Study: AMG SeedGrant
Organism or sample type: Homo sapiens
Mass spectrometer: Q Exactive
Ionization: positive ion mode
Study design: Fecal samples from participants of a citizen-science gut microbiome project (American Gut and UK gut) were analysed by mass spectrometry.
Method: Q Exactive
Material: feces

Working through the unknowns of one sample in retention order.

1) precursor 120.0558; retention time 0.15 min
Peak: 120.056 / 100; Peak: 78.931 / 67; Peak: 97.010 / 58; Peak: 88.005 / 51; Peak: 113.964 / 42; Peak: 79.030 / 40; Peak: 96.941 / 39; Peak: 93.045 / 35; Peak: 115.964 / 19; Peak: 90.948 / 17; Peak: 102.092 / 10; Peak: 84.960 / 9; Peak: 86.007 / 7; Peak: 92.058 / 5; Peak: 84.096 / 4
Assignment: Small ions: 93.045 C5H5N2+, 79.030 C4H3N2+.

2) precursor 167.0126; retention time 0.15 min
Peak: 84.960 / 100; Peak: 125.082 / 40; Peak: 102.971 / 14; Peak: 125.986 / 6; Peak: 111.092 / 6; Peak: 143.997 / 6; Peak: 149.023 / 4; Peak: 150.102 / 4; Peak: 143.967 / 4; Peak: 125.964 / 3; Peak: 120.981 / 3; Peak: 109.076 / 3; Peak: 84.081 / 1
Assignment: Reads as inorganic or metal-containing ion. A better scan would help confirm this.

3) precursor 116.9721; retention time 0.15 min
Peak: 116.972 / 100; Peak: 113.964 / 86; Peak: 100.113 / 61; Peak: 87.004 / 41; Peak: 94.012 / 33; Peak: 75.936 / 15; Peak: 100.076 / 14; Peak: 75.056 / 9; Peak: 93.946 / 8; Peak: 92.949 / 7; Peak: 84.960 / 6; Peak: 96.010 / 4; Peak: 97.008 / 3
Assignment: Unassigned.

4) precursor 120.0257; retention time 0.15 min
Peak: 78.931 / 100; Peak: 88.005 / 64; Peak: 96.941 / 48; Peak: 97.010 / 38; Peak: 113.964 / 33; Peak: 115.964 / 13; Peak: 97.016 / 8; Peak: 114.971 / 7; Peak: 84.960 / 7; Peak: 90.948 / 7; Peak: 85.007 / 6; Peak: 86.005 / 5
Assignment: Reads as inorganic or metal-containing ion.

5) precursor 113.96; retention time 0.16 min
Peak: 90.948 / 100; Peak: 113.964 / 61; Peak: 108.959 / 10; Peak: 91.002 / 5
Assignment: Reads as inorganic or metal-containing ion.

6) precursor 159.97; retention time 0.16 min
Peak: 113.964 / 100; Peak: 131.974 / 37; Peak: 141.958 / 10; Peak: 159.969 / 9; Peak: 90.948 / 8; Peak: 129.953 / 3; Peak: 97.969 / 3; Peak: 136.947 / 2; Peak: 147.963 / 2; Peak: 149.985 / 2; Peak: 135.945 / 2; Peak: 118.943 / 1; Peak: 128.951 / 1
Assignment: Reads as inorganic or metal-containing ion.

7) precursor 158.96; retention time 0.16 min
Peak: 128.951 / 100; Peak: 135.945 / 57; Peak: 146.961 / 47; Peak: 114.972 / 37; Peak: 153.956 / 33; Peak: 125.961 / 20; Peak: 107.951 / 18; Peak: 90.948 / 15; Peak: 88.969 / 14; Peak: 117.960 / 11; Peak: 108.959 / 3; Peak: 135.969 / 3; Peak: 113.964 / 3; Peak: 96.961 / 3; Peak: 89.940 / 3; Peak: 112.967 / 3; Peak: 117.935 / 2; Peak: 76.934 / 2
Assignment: Reads as inorganic or metal-containing ion.

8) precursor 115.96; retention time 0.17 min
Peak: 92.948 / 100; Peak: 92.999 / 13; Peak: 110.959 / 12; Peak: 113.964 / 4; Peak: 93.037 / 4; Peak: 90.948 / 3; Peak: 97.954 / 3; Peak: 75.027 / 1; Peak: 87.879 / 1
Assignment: Reads as inorganic or metal-containing ion.

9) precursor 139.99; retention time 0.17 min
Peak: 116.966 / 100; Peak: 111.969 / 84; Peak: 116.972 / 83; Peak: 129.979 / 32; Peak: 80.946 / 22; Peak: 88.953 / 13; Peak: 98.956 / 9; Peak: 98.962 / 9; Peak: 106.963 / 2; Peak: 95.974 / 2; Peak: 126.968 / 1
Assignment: Reads as inorganic or metal-containing ion.

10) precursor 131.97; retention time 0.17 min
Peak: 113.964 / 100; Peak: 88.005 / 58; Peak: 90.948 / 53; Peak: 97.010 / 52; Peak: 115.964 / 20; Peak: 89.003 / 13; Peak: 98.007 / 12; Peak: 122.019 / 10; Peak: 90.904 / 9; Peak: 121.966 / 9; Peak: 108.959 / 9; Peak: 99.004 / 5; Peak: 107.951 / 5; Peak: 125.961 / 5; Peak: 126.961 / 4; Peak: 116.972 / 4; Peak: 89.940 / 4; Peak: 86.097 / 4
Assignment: Reads as inorganic or metal-containing ion. A better scan would help confirm this.

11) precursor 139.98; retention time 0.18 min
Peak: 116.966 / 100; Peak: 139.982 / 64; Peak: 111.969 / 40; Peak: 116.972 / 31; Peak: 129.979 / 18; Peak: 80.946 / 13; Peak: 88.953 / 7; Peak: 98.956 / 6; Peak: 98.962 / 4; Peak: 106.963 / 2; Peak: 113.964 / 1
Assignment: Reads as inorganic or metal-containing ion.

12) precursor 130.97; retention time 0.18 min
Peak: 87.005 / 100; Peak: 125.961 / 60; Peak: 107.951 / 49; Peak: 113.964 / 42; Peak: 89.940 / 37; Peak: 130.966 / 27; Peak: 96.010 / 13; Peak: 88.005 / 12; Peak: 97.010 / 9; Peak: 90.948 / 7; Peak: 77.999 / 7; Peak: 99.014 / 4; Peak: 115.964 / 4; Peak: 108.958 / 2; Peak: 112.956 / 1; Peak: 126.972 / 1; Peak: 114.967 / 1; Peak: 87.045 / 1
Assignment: Reads as inorganic or metal-containing ion.

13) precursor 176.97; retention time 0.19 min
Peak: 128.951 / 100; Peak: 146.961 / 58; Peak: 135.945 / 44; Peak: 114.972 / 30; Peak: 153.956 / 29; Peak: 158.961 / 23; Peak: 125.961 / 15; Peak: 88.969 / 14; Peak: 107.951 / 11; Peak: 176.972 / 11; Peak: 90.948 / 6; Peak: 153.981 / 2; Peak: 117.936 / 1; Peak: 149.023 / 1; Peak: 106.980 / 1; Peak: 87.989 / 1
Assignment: Reads as inorganic or metal-containing ion.

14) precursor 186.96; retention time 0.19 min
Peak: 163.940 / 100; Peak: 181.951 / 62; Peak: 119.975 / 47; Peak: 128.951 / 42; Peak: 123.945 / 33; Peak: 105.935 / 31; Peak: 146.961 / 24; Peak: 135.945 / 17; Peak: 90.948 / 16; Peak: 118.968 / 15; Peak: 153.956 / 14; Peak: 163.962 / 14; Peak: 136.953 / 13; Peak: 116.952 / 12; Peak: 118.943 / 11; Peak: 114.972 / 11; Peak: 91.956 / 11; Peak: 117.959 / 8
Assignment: Reads as inorganic or metal-containing ion.

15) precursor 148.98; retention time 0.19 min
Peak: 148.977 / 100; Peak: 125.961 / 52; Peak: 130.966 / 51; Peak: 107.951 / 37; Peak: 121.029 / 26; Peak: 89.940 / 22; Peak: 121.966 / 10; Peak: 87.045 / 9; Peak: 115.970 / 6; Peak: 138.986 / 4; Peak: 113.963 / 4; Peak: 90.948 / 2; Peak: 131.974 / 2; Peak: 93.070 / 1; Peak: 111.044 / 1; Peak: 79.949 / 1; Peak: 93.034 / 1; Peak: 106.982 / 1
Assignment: Reads as inorganic or metal-containing ion.
